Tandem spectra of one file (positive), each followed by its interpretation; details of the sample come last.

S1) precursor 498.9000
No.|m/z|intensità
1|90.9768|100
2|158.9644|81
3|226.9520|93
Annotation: Probably not a sample metabolite as such: salt cluster ion, C7H3O10F6Na6+. Estimated probability 0.96. Observed at 479 s.

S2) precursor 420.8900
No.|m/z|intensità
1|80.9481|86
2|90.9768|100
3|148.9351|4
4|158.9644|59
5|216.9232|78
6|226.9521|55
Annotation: Reads as inorganic or metal-containing ion. Estimated probability 0.80. Observed at 473 s.

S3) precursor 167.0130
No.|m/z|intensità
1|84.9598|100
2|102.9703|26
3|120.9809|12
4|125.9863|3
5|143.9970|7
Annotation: Reads as inorganic or metal-containing ion. Estimated probability 0.80. Observed at 486 s.

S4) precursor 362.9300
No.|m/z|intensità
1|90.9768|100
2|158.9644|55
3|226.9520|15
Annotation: Probably not a sample metabolite as such: salt cluster ion, C2H9O10SNa6+. Estimated probability 0.97. Observed at 481 s.

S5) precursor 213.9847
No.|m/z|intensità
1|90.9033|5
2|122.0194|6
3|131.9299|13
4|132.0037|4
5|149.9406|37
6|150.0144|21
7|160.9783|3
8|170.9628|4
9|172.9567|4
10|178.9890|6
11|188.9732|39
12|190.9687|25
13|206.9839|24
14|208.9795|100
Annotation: Reads as inorganic or metal-containing ion. Estimated probability 0.80. Observed at 488 s.

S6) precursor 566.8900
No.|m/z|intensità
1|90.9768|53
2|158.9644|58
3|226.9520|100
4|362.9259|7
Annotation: Reads as inorganic or metal-containing ion. Estimated probability 0.80. Observed at 473 s.

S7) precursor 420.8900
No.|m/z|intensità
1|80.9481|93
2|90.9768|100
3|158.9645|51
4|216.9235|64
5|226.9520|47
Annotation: Reads as inorganic or metal-containing ion. Estimated probability 0.80. Observed at 478 s.

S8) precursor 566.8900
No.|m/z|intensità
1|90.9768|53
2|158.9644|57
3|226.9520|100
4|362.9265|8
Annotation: Reads as inorganic or metal-containing ion. Estimated probability 0.80. Observed at 468 s.

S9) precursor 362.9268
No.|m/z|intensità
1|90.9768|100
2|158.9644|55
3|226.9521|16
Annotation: Probably not a sample metabolite as such: salt cluster ion, C5H5O10Na6+. Estimated probability 0.94. Observed at 476 s.

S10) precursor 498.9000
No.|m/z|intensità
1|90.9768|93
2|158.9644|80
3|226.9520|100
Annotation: Probably not a sample metabolite as such: salt cluster ion, C7H3O10F6Na6+. Estimated probability 0.96. Observed at 474 s.

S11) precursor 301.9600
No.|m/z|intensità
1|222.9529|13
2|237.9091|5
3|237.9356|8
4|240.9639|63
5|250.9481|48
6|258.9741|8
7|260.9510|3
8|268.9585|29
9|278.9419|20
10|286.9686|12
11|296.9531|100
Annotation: Reads as inorganic or metal-containing ion. Estimated probability 0.80. Observed at 492 s.

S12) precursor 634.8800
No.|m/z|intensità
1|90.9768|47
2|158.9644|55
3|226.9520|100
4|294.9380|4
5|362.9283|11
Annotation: Reads as inorganic or metal-containing ion. Estimated probability 0.80. Observed at 469 s.

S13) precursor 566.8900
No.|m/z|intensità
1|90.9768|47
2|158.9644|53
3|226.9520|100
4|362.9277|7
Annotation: Reads as inorganic or metal-containing ion. Estimated probability 0.80. Observed at 479 s.

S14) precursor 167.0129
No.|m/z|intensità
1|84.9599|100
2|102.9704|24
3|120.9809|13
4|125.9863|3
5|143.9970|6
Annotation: Reads as inorganic or metal-containing ion. Estimated probability 0.80. Observed at 491 s.

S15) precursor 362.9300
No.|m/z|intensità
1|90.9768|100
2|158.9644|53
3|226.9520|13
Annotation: Probably not a sample metabolite as such: salt cluster ion, C2H9O10SNa6+. Estimated probability 0.97. Observed at 471 s.

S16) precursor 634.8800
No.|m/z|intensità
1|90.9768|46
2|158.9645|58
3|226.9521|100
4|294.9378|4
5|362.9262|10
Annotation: Reads as inorganic or metal-containing ion. Estimated probability 0.80. Observed at 476 s.

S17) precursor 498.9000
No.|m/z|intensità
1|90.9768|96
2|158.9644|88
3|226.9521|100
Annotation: Probably not a sample metabolite as such: salt cluster ion, C7H3O10F6Na6+. Estimated probability 0.96. Observed at 469 s.

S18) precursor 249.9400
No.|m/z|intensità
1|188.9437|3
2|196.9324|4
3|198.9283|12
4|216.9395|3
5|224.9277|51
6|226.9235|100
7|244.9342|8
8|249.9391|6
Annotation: Reads as inorganic or metal-containing ion. Estimated probability 0.80. Observed at 492 s.

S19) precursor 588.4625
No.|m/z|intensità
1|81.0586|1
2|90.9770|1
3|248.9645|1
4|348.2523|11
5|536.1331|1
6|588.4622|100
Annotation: Formula candidates: C36H62NO5+ (score 0.33, explains 46%). Observed at 474 s.

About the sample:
MS platform: Q-Exactive
Run type: blank
Dataset: Pseudonitzschia Metabolomes
Keywords: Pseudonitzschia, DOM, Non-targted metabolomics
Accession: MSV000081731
